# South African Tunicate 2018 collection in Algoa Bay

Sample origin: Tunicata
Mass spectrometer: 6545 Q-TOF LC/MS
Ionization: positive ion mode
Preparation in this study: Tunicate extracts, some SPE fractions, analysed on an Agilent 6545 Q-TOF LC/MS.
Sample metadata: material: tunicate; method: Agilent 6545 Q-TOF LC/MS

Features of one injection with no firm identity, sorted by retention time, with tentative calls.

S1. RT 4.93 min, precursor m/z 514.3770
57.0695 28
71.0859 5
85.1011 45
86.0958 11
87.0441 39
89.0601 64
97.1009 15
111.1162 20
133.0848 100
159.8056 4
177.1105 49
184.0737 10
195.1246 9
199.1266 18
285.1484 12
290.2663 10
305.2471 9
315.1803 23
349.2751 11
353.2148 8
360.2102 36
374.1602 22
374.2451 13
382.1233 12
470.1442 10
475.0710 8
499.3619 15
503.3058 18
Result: Fragments with one fitting formula: 111.1162 C8H15+, 97.1009 C7H13+, 89.0601 C4H9O2+, 87.0441 C4H7O2+, 86.0958 C5H12N+, 85.1011 C6H13+, 71.0859 C5H11+, 57.0695 C4H9+. Often a marker: 89.0601 (polyethylene glycol unit); isomers are possible. No formula scored well. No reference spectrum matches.

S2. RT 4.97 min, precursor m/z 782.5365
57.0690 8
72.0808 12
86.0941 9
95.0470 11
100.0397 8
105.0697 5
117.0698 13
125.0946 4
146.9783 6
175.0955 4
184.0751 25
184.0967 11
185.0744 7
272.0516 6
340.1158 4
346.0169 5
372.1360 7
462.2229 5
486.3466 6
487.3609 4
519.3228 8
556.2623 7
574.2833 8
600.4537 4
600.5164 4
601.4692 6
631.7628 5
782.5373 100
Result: Fragments with one fitting formula: 117.0698 C9H9+, 105.0697 C8H9+, 100.0397 C4H6NO2+, 72.0808 C4H10N+, 57.0690 C4H9+. No formula scored well. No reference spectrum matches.

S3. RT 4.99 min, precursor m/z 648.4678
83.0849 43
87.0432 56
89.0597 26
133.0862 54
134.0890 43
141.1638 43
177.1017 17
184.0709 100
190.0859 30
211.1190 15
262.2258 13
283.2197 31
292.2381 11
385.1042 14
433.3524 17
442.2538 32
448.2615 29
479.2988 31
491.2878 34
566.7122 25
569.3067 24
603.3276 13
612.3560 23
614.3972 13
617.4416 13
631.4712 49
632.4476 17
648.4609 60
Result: Fragments with one fitting formula: 141.1638 C10H21+, 133.0862 C6H13O3+, 89.0597 C4H9O2+, 87.0432 C4H7O2+, 83.0849 C6H11+. Often a marker: 133.0862 (polyethylene glycol unit), 89.0597 (polyethylene glycol unit); isomers are possible. No formula scored well. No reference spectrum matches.

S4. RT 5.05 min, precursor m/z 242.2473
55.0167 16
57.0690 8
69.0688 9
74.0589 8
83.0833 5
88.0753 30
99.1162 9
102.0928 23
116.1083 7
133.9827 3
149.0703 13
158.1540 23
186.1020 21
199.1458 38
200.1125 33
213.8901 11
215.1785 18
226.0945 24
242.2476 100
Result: Best ion formula, uncertain: C15H32NO+. A better scan would help confirm this.

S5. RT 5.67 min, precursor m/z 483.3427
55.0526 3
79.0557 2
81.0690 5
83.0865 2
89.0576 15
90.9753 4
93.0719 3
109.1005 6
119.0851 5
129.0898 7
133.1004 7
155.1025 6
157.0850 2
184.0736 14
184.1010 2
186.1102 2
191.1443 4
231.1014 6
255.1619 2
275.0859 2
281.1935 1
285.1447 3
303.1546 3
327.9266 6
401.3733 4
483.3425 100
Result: Fragments with one fitting formula: 133.1004 C10H13+, 119.0851 C9H11+, 109.1005 C8H13+, 81.0690 C6H9+. No formula scored well. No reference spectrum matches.

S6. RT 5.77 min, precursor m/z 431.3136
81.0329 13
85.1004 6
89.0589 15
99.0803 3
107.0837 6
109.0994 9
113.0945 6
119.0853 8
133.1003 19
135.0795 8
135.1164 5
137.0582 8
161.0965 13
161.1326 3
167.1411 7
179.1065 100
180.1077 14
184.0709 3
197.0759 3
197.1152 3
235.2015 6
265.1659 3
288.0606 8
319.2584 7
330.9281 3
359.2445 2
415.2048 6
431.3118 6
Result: Fragments with one fitting formula: 133.1003 C10H13+, 119.0853 C9H11+, 89.0589 C4H9O2+, 85.1004 C6H13+. No formula scored well. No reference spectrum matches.

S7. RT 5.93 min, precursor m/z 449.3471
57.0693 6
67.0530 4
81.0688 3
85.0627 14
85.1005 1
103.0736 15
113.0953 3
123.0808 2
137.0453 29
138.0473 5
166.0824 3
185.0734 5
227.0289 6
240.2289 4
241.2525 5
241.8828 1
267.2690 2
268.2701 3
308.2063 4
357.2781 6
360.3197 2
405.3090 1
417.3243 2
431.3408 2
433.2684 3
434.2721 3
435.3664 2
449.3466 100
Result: Fragments with one fitting formula: 123.0808 C8H11O+, 57.0693 C4H9+. No formula scored well. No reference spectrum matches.

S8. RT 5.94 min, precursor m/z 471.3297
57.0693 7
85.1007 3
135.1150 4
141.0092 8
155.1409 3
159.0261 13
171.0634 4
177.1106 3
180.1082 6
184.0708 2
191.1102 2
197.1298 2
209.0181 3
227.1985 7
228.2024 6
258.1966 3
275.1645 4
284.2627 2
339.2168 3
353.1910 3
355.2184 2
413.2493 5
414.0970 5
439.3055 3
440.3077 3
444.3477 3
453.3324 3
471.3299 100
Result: Best ion formula, uncertain: C24H48NaO7+.

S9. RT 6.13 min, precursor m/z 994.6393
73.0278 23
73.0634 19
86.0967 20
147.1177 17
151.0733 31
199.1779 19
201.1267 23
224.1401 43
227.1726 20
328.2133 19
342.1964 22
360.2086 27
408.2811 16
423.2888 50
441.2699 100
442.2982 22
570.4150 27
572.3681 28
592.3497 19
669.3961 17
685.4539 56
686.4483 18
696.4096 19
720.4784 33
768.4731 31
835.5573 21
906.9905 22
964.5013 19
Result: Best ion formula, uncertain: C50H88N7O13+. Another ion of the same compound would help confirm this. Estimated probability 0.66.
Fragment ions: 73.0278 = C3H5O2+ | 86.0967 = C5H12N+ | 147.1177 = C11H15+ | 201.1267 = C14H17O+ | 224.1401 = C11H18N3O2+ | 408.2811 = C17H38N5O6+

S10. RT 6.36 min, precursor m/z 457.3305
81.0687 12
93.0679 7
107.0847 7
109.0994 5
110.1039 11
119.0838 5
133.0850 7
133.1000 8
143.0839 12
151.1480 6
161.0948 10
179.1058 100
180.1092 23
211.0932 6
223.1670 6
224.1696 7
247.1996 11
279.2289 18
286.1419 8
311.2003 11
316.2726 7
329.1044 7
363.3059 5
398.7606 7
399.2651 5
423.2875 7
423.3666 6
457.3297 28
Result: Best ion formula, uncertain: C29H45O4+. Estimated probability 0.84.
Fragment ions: 107.0847 = C8H11+ | 151.1480 = C11H19+ | 179.1058 = C11H15O2+ | 311.2003 = C21H27O2+ | 363.3059 = C27H39+ loss of C2H6O4 | 423.2875 = C28H39O3+ loss of CH6O | 457.3297 = precursor
Chance of each structure for C29H44O4 [M+H]+: CC(C)(C)c1cc(OCc2c(O)cc(C(C)(C)C)c(O)c2C(C)(C)C)c(C(C)(C)C)cc1O: 0.19 | CC(C)=CCCC1=C2C(CC3(C)C2CC(O)C2C4(C)CCC(O)C(C)C4CCC23C)OC1=O: 0.05 | not listed: 0.76

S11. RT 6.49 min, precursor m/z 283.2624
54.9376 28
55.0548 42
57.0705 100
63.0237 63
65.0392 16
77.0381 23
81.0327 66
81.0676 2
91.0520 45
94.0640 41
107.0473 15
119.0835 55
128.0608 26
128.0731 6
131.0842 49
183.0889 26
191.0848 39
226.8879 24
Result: Best ion formula, uncertain: C18H35O2+.

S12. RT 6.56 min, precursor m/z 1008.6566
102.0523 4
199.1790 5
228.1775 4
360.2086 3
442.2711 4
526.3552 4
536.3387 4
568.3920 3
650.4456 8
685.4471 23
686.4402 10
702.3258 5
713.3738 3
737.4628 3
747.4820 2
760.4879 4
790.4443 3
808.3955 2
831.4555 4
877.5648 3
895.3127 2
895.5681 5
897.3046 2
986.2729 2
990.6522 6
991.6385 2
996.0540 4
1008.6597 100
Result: Ion C51H90N7O13+, likely [M+H]+ of C51H89N7O13; structure open. Class: Peptidomimetics. Estimated probability 0.75.
Fragment ions: 713.3738 = C32H53N6O12+ | 737.4628 = C33H65N6O12+ | 790.4443 = C41H64N3O12+ | 990.6522 = C51H88N7O12+ loss of H2O | 1008.6597 = precursor
Chance of each structure for C51H89N7O13 [M+H]+: Surfactin A, CC(C)CCCCCCCC1CC(=O)NC(CCC(=O)O)C(=O)NC(CC(C)C)C(=O)NC(CC(C)C)C(=O)NC(C(C)C)C(=O)NC(CC(=O)O)C(=O)NC(CC(C)C)C(=O)NC(CC(C)C)C(=O)O1: 0.14 | CCC(C)CCCCCCC1CC(=O)NC(CCC(=O)O)C(=O)NC(CC(C)C)C(=O)NC(CC(C)C)C(=O)NC(C(C)C)C(=O)NC(CC(=O)O)C(=O)NC(CC(C)C)C(=O)NC(CC(C)C)C(=O)O1: 0.04 | not listed: 0.82

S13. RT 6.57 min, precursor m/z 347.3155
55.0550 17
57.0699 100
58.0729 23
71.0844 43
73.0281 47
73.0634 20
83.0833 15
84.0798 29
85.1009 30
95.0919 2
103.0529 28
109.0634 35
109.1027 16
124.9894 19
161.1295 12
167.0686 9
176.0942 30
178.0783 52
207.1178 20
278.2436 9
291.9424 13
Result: Fragments with one fitting formula: 85.1009 C6H13+, 73.0281 C3H5O2+, 57.0699 C4H9+, 55.0550 C4H7+. No formula scored well. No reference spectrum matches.

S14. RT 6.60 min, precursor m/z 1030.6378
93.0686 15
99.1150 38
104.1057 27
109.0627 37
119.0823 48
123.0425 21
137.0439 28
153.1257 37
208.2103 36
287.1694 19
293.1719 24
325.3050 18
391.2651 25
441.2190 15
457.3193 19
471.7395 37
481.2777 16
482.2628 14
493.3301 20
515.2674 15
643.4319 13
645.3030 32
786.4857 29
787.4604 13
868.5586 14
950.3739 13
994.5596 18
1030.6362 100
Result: Ion C51H89N7NaO13+, likely [M+Na]+ of C51H89N7O13; structure open. Class: Peptidomimetics. A better scan would help confirm this. Estimated probability 0.83.
Fragment ions: 109.0627 = C5H10NaO+ | 287.1694 = C10H24N4NaO4+ | 325.3050 = C15H38N6Na+ | 1030.6362 = precursor
Chance of each structure for C51H89N7O13 [M+Na]+: Surfactin A, CC(C)CCCCCCCC1CC(=O)NC(CCC(=O)O)C(=O)NC(CC(C)C)C(=O)NC(CC(C)C)C(=O)NC(C(C)C)C(=O)NC(CC(=O)O)C(=O)NC(CC(C)C)C(=O)NC(CC(C)C)C(=O)O1: 0.30 | Gageostatin C, CCC(C)CC(C)CCCC=CC(=O)NC(CCC(=O)O)C(=O)NC(CC(C)C)C(=O)NC(CC(C)C)C(=O)NC(C(=O)NC(CC(=O)O)C(=O)NC(CC(C)C)C(=O)NC(CC(C)C)C(=O)O)C(C)C: 0.09 | CCC(C)CCCCCCC1CC(=O)NC(CCC(=O)O)C(=O)NC(CC(C)C)C(=O)NC(CC(C)C)C(=O)NC(C(C)C)C(=O)NC(CC(=O)O)C(=O)NC(CC(C)C)C(=O)NC(CC(C)C)C(=O)O1: 0.07 | CCC(C)CCCCCCC1CC(=O)NC(CCC(=O)O)C(=O)NC(CC(C)C)C(=O)NC(CC(C)C)C(=O)NC(C(C)C)C(=O)NC(CC(=O)O)C(=O)NC(CC(C)C)C(=O)NC(C(C)CC)C(=O)O1: 0.06 | CCCCCCCCCCCCC1OC(=O)C(CC(C)C)NC(=O)C(CC(C)C)NC(=O)C(CC(=O)O)NC(=O)C(C(C)C)NC(=O)C(CC(C)C)NC(=O)C(C(C)C)NC(=O)C(CCC(=O)O)NC1=O: 0.05 | not listed: 0.43

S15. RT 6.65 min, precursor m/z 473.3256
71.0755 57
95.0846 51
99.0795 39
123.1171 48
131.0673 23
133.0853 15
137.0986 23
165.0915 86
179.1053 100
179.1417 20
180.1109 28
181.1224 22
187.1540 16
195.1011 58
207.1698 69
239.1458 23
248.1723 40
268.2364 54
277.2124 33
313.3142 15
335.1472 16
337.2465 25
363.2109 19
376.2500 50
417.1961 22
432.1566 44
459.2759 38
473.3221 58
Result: Fragments with one fitting formula: 165.0915 C10H13O2+, 123.1171 C9H15+, 95.0846 C7H11+. No formula scored well. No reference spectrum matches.
